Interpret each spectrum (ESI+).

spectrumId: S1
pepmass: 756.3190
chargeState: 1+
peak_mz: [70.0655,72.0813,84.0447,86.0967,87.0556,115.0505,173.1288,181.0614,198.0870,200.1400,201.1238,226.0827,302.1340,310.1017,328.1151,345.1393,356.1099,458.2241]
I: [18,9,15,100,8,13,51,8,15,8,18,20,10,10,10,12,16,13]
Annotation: Low-mass fragments fit 173.1288 C8H17N2O2+, 115.0505 C4H7N2O2+, 87.0556 C3H7N2O+, 86.0967 C5H12N+, 84.0447 C4H6NO+, 72.0813 C4H10N+, 70.0655 C4H8N+. Commonly read as 86.0967 (leucine or isoleucine immonium), 84.0447 (glutamate or glutamine fragment), 70.0655 (proline immonium), though other structures fit. It comes off at 155 s.

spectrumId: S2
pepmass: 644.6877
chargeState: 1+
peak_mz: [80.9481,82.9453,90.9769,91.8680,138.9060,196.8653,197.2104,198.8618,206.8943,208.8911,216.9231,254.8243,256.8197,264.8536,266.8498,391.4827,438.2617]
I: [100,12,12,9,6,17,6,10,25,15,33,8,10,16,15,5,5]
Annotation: Reads as inorganic or metal-containing ion. It comes off at 18 s.

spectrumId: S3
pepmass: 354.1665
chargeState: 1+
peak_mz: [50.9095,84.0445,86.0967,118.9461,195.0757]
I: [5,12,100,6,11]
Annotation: Tentative composition C16H24N3O6+. It comes off at 227 s.
Peaks:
84.0445 C4H6NO+
86.0967 C5H12N+

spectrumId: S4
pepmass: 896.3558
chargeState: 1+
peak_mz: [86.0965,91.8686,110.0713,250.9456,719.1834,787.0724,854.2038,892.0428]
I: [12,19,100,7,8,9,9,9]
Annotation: Low-mass fragments fit 110.0713 C5H8N3+, 86.0965 C5H12N+. Commonly read as 110.0713 (histidine immonium), though other structures fit. It comes off at 201 s.

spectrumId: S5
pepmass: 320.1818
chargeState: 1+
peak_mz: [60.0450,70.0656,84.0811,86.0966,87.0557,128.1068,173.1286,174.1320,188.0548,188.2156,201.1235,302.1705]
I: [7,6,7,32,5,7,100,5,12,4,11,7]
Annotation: Likely formula C13H25N3O6 ([M+H]+, ion C13H26N3O6+). Likely class: Polypeptides. It comes off at 35 s.
Candidates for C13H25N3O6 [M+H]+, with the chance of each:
Ser-Ile-Thr, CCC(C)C(NC(=O)C(N)CO)C(=O)NC(C(=O)O)C(C)O, p=0.30
Ser-Leu-Thr, CC(C)CC(NC(=O)C(N)CO)C(=O)NC(C(=O)O)C(C)O, p=0.07
other, p=0.63
Peaks:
60.0450 C2H6NO+
70.0656 C4H8N+
84.0811 C5H10N+
86.0966 C5H12N+
87.0557 C3H7N2O+
128.1068 C7H14NO+
173.1286 C8H17N2O2+
188.0548 C7H10NO5+
201.1235 C9H17N2O3+
302.1705 C13H24N3O5+

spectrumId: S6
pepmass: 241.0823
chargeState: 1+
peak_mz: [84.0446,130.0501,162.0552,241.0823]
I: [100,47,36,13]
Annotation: Likely formula C10H12N2O5 ([M+H]+, ion C10H13N2O5+). Likely class: Carboxylic acids and derivatives. It comes off at 106 s.
Peaks:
84.0446 C4H6NO+
130.0501 C5H8NO3+
162.0552 C9H8NO2+
241.0823 C10H13N2O5+ precursor

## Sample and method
Organism: Pseudomonas psychrophila
Mass spectrometer: Q Exactive
Preparation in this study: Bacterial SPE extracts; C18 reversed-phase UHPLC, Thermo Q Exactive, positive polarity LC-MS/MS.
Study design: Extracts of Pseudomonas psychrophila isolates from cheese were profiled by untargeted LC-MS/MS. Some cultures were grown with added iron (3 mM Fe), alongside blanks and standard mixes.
This injection: method: C18 RP, positive, Q Exactive
Title: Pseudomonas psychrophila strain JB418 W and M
Tags: bacteria, cheese culture
